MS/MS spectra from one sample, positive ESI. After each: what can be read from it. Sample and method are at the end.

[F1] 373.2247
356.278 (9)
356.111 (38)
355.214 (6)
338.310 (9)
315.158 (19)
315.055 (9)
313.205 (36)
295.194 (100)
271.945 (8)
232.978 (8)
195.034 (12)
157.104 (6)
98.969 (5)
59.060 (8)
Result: Mass differences fit C2H4O2 to 313.205. By mass alone: 59.060 C2H7N2+. No confident formula. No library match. RT 140 s.

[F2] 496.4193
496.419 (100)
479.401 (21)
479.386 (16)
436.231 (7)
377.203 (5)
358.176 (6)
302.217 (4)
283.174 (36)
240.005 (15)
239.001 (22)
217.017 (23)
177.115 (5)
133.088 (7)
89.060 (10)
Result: Tentative composition C26H58NO7+. A better scan would help confirm this. RT 141 s.

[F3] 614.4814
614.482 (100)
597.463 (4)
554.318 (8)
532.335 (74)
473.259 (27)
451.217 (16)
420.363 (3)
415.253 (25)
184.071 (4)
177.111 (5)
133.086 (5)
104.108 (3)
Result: Tentative composition C31H68NO10+. A better scan would help confirm this. RT 118 s.

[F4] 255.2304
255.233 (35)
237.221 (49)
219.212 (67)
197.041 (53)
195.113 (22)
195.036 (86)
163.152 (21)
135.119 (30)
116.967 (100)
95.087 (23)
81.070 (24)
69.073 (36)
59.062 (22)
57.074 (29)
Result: Ion formula C16H31O2+; adduct and structure open. Much of the strong signal is not assigned to this ion. RT 132 s.

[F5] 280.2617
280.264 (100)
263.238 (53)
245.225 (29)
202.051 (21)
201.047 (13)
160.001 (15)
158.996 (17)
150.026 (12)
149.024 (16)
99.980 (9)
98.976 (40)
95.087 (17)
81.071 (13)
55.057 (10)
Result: Ion formula C18H34NO+; adduct and structure open. RT 132 s.

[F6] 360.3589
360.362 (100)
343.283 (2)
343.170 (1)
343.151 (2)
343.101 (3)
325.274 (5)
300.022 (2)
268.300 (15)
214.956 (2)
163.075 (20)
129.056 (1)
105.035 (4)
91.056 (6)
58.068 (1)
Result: Ion formula C25H46N+; adduct and structure open. RT 125 s.

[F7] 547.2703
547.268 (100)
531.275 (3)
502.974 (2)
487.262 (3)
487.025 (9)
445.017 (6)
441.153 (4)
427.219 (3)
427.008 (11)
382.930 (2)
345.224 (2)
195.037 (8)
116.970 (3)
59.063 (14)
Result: Tentative composition C25H45N2O7P2+. Another ion of the same compound would help confirm this. RT 131 s.

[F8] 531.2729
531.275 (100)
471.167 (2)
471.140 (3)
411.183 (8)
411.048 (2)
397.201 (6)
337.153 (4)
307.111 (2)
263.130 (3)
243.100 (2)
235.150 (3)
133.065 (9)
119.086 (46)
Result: Tentative composition C33H39O6+. Another ion of the same compound would help confirm this. RT 133 s.
Peak assignments: m/z 531.275 C33H39O6+ (precursor); m/z 397.201 C24H29O5+; m/z 263.130 C15H19O4+; m/z 243.100 C15H15O3+; m/z 133.065 C9H9O+; m/z 119.086 C9H11+

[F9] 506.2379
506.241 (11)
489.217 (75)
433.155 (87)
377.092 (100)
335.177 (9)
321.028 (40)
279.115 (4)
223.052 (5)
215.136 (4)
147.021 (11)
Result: Ion C23H42NO7P2+, likely [M+NH4]+ of C23H38O7P2; structure open. RT 130 s.
Peak assignments: m/z 506.241 C23H42NO7P2+ (precursor); m/z 489.217 C23H39O7P2+ (loss of NH3); m/z 433.155 C19H31O7P2+ (loss of C4H11N); m/z 377.092 C15H23O7P2+; m/z 321.028 C11H15O7P2+; m/z 279.115 C15H20O3P+; m/z 223.052 C11H12O3P+; m/z 147.021 C5H8O3P+
Possible structures for C23H38O7P2 [M+NH4]+ (probability): CC(C)(C)c1cc(C(C)(C)C)c(OP2OCC3(CO2)COP(=O)(O)OC3)c(C(C)(C)C)c1 (in silico): 18%; other: 82%

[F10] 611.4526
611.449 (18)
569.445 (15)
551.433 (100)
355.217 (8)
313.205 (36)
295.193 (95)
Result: Mass differences fit C2H2O to 569.445, C2H4O2 to 551.433. No confident formula. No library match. RT 138 s.

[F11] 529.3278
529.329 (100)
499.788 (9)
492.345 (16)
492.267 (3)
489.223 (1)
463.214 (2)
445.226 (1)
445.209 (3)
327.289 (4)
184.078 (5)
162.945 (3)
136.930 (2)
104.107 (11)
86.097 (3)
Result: By mass alone: 104.107 C5H14NO+, 86.097 C5H12N+. No confident formula. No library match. RT 119 s.

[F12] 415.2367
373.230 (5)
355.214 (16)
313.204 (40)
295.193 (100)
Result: Formula candidates: C18H41O6P2+ (score 0.17, explains 83%). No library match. RT 138 s.

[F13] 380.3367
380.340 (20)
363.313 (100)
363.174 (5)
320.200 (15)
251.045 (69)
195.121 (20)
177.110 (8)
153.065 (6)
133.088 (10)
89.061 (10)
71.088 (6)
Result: Tentatively 3,6,9,12-Tetraoxatetracosan-1-ol, CCCCCCCCCCCCOCCOCCOCCOCCO or a related isomer (C20H42O5, [M+NH4]+). Class: Organooxygen compounds. A better scan would help confirm this. RT 117 s.
Peak assignments: m/z 380.340 C20H46NO5+ (precursor); m/z 363.313 C20H43O5+ (loss of NH3); m/z 195.121 C8H19O5+
Possible structures for C20H42O5 [M+NH4]+ (probability): 3,6,9,12-Tetraoxatetracosan-1-ol, CCCCCCCCCCCCOCCOCCOCCOCCO: 66%; 2-[2-[2-[2-(3-methylundecoxy)ethoxy]ethoxy]ethoxy]ethanol, CCCCCCCCC(C)CCOCCOCCOCCOCCO: 3%; other: 31%

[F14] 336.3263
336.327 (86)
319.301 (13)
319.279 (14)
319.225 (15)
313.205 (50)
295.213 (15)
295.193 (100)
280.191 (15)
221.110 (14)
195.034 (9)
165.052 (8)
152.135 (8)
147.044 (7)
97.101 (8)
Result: Mass differences fit NH3 to 319.301. By mass alone: 97.101 C7H13+. No confident formula. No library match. RT 135 s.

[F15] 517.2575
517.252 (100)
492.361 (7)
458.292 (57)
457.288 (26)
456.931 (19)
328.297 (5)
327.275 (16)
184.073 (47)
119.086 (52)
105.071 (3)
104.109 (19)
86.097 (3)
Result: By mass alone: 119.086 C9H11+, 105.071 C8H9+. No confident formula. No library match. RT 117 s.

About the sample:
Species: Mus musculus
Run details: health: control; material: Retina; genotype: db/m control; method: positive ion mode
Dataset: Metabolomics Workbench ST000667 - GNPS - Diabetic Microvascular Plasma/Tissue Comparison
